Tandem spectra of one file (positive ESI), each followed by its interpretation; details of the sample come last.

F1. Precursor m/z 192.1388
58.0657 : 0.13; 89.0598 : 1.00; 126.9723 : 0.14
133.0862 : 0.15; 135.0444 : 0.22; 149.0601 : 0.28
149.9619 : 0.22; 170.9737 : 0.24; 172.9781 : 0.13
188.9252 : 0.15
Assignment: Composition C12H18NO+; not identified further. A better scan would help confirm this. Much of the strong signal is not assigned to this ion. Elutes at 90 s.

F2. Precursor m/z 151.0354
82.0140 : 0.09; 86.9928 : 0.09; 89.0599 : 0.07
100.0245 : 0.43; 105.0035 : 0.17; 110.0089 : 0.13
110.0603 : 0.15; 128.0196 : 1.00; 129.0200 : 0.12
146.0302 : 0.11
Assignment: Likely magnesium adduct ion: MgC5H7N2O2+. (p = 0.79). Elutes at 90 s.

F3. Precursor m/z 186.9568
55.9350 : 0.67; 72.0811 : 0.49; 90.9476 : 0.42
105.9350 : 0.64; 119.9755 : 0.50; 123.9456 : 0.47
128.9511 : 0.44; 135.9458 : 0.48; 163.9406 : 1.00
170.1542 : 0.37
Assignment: Likely inorganic or metal-containing ion. (p = 0.80). Elutes at 108 s.

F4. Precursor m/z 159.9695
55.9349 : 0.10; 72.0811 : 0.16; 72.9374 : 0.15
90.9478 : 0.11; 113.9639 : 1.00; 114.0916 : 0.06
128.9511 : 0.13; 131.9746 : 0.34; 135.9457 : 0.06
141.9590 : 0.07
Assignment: Likely inorganic or metal-containing ion. (p = 0.80). Elutes at 70 s.

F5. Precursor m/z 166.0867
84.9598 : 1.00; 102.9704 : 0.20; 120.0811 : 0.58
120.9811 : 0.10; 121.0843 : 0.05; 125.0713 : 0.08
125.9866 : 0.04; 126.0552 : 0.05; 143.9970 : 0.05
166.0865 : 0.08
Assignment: Composition C9H12NO2+; not identified further. Much of the strong signal is not assigned to this ion. Elutes at 75 s.

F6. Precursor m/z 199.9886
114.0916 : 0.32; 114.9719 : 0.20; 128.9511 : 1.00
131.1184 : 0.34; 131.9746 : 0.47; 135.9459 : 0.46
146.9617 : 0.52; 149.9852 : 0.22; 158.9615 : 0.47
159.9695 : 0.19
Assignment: Likely inorganic or metal-containing ion. (p = 0.80). Elutes at 96 s.

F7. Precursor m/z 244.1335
72.0109 : 0.03; 86.0965 : 0.05 [C5H12N+]; 109.0651 : 0.05 [C7H9O+]
133.1014 : 0.03 [C10H13+]; 136.8692 : 0.03; 149.1075 : 0.10
216.1022 : 0.21 [C13H14NO2+ (loss of C2H4)]; 221.9304 : 0.05; 229.1101 : 0.19 [C14H15NO2+•]
244.1333 : 1.00 [C15H18NO2+ (precursor)]
Assignment: Likely formula C15H17NO2 ([M+H]+, ion C15H18NO2+). (p = 0.76). Elutes at 92 s.
Possible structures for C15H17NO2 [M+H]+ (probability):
- 5-methoxy-8-methyl-2,3,4,10-tetrahydro-1H-acridin-9-one, COc1ccc(C)c2c(=O)c3c([nH]c12)CCCC3 13%
- something else 87%

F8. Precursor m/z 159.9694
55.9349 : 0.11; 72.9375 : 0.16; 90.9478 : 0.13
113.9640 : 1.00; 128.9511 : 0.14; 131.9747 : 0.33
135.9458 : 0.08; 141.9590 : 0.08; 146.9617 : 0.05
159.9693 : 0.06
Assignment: Likely inorganic or metal-containing ion. (p = 0.80). Elutes at 109 s.

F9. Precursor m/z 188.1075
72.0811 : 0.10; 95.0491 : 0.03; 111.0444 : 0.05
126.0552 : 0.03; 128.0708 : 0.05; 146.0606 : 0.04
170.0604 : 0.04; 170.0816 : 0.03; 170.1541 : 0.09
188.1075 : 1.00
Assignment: Tentative composition C12H14NO+. Possibly formed in the source. Elutes at 110 s.

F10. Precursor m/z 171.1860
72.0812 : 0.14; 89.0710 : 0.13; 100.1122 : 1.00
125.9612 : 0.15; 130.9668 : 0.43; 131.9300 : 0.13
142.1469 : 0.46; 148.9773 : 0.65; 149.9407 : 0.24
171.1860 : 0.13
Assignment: Composition C10H23N2+; not identified further. A better scan would help confirm this. Elutes at 82 s.

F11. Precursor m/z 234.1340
72.0448 : 0.05 [C3H6NO+]; 88.0394 : 0.06 [C3H6NO2+]; 104.0708 : 1.00 [C4H10NO2+]
105.0742 : 0.05; 124.0762 : 0.04 [C7H10NO+]; 130.0504 : 0.06 [C5H8NO3+]
184.0973 : 0.09 [C9H14NO3+ (loss of CH6O2)]; 202.1077 : 0.09 [C9H16NO4+ (loss of CH4O)]; 216.1234 : 0.12 [C10H18NO4+ (loss of H2O)]
234.1340 : 0.15 [C10H20NO5+ (precursor)]
Assignment: Tentatively Methyl pantothenate, COC(=O)CCNC(=O)C(O)C(C)(C)CO (C10H19NO5, [M+H]+). (p = 0.64). Elutes at 117 s.
Possible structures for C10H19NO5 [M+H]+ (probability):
- Methyl pantothenate, COC(=O)CCNC(=O)C(O)C(C)(C)CO 64%
- something else 36%

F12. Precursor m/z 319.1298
72.0811 : 0.26 [C4H10N+]; 84.0810 : 0.19 [C5H10N+]; 128.1073 : 0.11 [C7H14NO+]
144.0813 : 0.29 [C10H10N+]; 156.0773 : 0.11; 173.1287 : 0.09
257.0923 : 0.13 [C14H13N2O3+ (loss of C2H6O2)]; 301.1187 : 1.00 [C16H17N2O4+ (loss of H2O)]; 302.1225 : 0.13
319.1292 : 0.52 [C16H19N2O5+ (precursor)]
Assignment: Tentative composition C16H19N2O5+. A better scan would help confirm this. (p = 0.78). Elutes at 77 s.
Possible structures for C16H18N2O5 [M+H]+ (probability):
- OCc1cc2c([nH]c3ccccc32)c(C(O)C(O)C(O)CO)n1 7%
- 1-(1H-perimidin-2-yl)pentane-1,2,3,4,5-pentol, OCC(O)C(O)C(O)C(O)C1=Nc2cccc3cccc(c23)N1 3%
- something else 90%

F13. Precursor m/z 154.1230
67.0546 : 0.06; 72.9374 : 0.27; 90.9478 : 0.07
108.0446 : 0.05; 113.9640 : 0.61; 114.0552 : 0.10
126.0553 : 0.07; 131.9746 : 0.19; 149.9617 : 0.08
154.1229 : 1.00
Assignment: Tentative composition C9H16NO+. A better scan would help confirm this. Elutes at 89 s.

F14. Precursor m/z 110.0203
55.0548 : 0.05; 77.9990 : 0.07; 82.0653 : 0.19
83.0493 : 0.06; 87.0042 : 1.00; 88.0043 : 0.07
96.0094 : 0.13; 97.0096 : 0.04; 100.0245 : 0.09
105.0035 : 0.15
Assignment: Likely magnesium adduct ion: MgC2H4N3O+. (p = 0.91). Elutes at 99 s.

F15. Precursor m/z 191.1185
60.0449 : 0.04 [C2H6NO+]; 98.0602 : 0.03; 119.0495 : 0.10 [C8H7O+ (loss of C3H8N2)]
128.0197 : 0.04; 130.0656 : 1.00 [C9H8N+ indolylmethyl (quinolinium)]; 131.0690 : 0.11
132.0812 : 0.06 [C9H10N+ from *Cc1c[nH]c2ccccc12]; 144.0659 : 0.03; 172.9563 : 0.03
174.0917 : 0.12 [C11H12NO+ (loss of NH3)]
Assignment: [M+H]+ of C11H14N2O, probably Tryptophanol, NC(CO)Cc1c[nH]c2ccccc12. (p = 0.71). Elutes at 72 s.
Possible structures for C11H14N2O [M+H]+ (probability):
- Tryptophanol, NC(CO)Cc1c[nH]c2ccccc12 71%
- something else 29%

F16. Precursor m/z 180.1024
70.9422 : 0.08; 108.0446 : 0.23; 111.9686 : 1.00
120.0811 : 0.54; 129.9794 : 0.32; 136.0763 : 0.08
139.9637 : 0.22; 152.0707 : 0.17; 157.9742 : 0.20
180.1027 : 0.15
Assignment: Composition C10H14NO2+; not identified further. Much of the strong signal is not assigned to this ion. Elutes at 91 s.

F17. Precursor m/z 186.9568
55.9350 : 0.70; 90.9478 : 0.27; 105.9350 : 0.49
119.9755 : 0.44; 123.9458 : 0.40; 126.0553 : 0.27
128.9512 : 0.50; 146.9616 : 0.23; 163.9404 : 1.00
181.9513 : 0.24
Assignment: Likely inorganic or metal-containing ion. (p = 0.80). Elutes at 86 s.

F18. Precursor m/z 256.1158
70.0654 : 0.13 [C4H8N+]; 71.0861 : 0.03 [C5H11+]; 89.0598 : 0.12 [C4H9O2+]
133.0864 : 0.04 [C6H13O3+]; 165.0549 : 0.04 [C9H9O3+ (loss of CH10NNaO2)]; 194.9442 : 0.04
211.1087 : 0.03; 238.1063 : 0.03 [C10H17NNaO4+ (loss of H2O)]; 239.1491 : 0.06
256.1158 : 1.00 [C10H19NNaO5+ (precursor)]
Assignment: Tentative composition C10H19NNaO5+. (p = 0.56). Elutes at 107 s.

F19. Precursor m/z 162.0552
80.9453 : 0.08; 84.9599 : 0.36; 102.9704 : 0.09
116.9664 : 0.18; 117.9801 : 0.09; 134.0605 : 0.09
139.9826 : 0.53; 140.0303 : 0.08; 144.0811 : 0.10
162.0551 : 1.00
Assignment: Tentative composition C9H8NO2+. Much of the strong signal is not assigned to this ion. Elutes at 117 s.

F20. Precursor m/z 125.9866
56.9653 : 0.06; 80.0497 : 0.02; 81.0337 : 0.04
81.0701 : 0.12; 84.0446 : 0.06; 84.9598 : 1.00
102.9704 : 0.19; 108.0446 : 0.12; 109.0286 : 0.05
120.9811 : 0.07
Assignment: Likely calcium adduct ion: CaC3H4NO2+. (p = 0.65). Elutes at 100 s.

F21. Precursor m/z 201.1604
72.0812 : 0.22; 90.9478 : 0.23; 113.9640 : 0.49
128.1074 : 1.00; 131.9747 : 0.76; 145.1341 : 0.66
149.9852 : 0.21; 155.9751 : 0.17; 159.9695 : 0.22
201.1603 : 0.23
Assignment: Tentatively N-[4-(propanoylamino)butyl]propanamide, CCC(=O)NCCCCNC(=O)CC (C10H20N2O2, [M+H]+). Much of the strong signal is not assigned to this ion. Elutes at 75 s.

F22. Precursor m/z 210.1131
70.0656 : 0.11 [C4H8N+]; 72.0813 : 0.18 [C4H10N+]; 80.9482 : 0.16
87.0444 : 0.20 [C4H7O2+]; 96.0448 : 0.17 [C5H6NO+]; 122.0970 : 0.21 [C8H12N+ (loss of C3H4O3)]
149.0603 : 0.12 [C9H9O2+ (loss of C2H7NO)]; 150.0919 : 0.13 [C9H12NO+ (loss of C2H4O2)]; 175.0971 : 0.12
210.1129 : 1.00 [C11H16NO3+ (precursor)]
Assignment: Likely formula C11H15NO3 ([M+H]+, ion C11H16NO3+). (p = 0.82). Elutes at 93 s.

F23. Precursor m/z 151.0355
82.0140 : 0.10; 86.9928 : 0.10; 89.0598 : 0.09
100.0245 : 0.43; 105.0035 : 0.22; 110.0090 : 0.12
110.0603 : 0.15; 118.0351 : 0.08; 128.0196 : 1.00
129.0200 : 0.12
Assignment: Likely magnesium adduct ion: MgC5H7N2O2+. (p = 0.79). Elutes at 69 s.

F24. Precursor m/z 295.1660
80.9482 : 0.05; 84.0812 : 0.05 [C5H10N+]; 86.0966 : 0.29 [C5H12N+]
90.9768 : 0.07; 100.0760 : 0.05 [C5H10NO+]; 119.0496 : 0.06 [C8H7O+]
128.1076 : 0.05 [C7H14NO+]; 136.0762 : 1.00 [C8H10NO+]; 137.0797 : 0.07
295.1653 : 0.07 [C15H23N2O4+ (precursor)]
Assignment: Likely H-Tyr-Leu-OH, CC(C)CC(NC(=O)C(N)Cc1ccc(O)cc1)C(=O)O or a close isomer (C15H22N2O4, [M+H]+). (p = 0.90). Elutes at 86 s.
Possible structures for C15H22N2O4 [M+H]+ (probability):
- H-Tyr-Leu-OH, CC(C)CC(NC(=O)C(N)Cc1ccc(O)cc1)C(=O)O 24%
- H-Tyr-Ile-OH, CCC(C)C(NC(=O)C(N)Cc1ccc(O)cc1)C(=O)O 9%
- something else 67%

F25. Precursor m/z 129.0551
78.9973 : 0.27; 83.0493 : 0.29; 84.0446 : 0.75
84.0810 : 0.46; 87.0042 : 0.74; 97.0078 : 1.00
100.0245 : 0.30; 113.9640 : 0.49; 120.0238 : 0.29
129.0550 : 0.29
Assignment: Mass differences fit CH2O2 to 83.0493. Fragments with one fitting formula: 84.0446 C4H6NO+, 83.0493 C5H7O+. Possible markers: 84.0446 (glutamate or glutamine fragment). No formula scored well. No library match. Elutes at 73 s.

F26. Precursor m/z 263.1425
70.0655 : 0.28 [C4H8N+]; 81.0701 : 0.04 [C6H9+]; 86.0966 : 1.00 [C5H12N+]
87.0999 : 0.08; 122.0717 : 0.17; 144.0484 : 0.05 [C6H10NOS+]
150.0587 : 0.22 [C5H12NO2S+]; 223.0286 : 0.05; 245.0926 : 0.07
263.1409 : 0.12 [C11H23N2O3S+ (precursor)]
Assignment: Likely Leu-met, CSCCC(NC(=O)C(N)CC(C)C)C(=O)O or a close isomer (C11H22N2O3S, [M+H]+). Class: Carboxylic acids and derivatives. (p = 0.76). Elutes at 78 s.
Possible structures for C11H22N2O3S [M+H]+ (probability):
- Leu-met, CSCCC(NC(=O)C(N)CC(C)C)C(=O)O 42%
- H-Ile-Met-OH, CCC(C)C(N)C(=O)NC(CCSC)C(=O)O 8%
- something else 50%

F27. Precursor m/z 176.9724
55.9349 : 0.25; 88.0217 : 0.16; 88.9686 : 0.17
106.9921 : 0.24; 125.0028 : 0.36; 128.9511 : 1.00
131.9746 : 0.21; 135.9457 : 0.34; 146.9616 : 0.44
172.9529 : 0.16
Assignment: Likely inorganic or metal-containing ion. (p = 0.80). Elutes at 97 s.

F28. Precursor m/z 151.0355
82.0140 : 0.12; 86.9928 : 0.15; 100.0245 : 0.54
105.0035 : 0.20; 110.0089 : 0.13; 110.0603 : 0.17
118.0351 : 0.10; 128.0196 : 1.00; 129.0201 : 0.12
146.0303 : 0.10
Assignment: Likely magnesium adduct ion: MgC5H7N2O2+. (p = 0.79). Elutes at 111 s.

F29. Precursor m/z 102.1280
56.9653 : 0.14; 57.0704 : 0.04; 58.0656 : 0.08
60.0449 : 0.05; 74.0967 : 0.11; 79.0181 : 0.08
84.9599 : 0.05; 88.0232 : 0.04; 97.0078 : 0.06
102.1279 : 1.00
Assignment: Tentative composition C6H16N+. Elutes at 112 s.

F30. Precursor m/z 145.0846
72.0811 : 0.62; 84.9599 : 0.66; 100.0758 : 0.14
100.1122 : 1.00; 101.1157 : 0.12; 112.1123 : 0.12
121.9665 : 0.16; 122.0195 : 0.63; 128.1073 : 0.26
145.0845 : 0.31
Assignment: Fragments with one fitting formula: 100.0758 C5H10NO+, 72.0811 C4H10N+. No formula scored well. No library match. Elutes at 89 s.

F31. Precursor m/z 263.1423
56.0500 : 0.46 [C3H6N+]; 61.0111 : 0.12 [C2H5S+]; 86.0966 : 0.08 [C5H12N+]
104.0530 : 1.00 [C4H10NS+]; 122.0715 : 0.13; 132.1023 : 0.08 [C6H14NO2+]
144.0482 : 0.06 [C6H10NOS+]; 188.0712 : 0.11; 204.0659 : 0.12
215.1392 : 0.11 [C10H19N2O3+ (loss of CH4S)]
Assignment: Likely formula C11H22N2O3S ([M+H]+, ion C11H23N2O3S+). Class: Carboxylic acids and derivatives. (p = 0.94). Elutes at 110 s.
Possible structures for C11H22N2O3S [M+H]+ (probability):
- methionylisoleucine, CCC(C)C(NC(=O)C(N)CCSC)C(=O)O 30%
- Met-Leu, CSCCC(N)C(=O)NC(CC(C)C)C(=O)O 17%
- something else 53%

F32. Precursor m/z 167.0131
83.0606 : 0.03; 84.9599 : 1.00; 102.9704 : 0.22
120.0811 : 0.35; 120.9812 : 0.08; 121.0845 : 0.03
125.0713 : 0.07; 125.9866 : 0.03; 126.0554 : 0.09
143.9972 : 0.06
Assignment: Likely calcium adduct ion: CaC5H7N2O2+. (p = 0.86). Elutes at 82 s.

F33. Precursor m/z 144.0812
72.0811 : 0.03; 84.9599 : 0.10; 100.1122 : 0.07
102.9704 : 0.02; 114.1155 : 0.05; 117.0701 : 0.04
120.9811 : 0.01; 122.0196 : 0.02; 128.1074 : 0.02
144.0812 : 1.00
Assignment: Mass differences fit HCN to 117.0701. Fragments with one fitting formula: 117.0701 C9H9+. No formula scored well. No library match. Elutes at 78 s.

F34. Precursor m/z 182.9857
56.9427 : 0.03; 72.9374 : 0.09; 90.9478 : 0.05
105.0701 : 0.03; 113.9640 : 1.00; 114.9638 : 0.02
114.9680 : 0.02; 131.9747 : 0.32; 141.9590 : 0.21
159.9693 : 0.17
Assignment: Likely inorganic or metal-containing ion. (p = 0.80). Elutes at 97 s.

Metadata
Sample origin: Homo sapiens
MS platform: Q Exactive
Preparation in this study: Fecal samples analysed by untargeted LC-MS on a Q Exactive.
Clinical group: inflammatory bowel disease
Material: feces
Data set: IBD Stool Samples Metabolomics
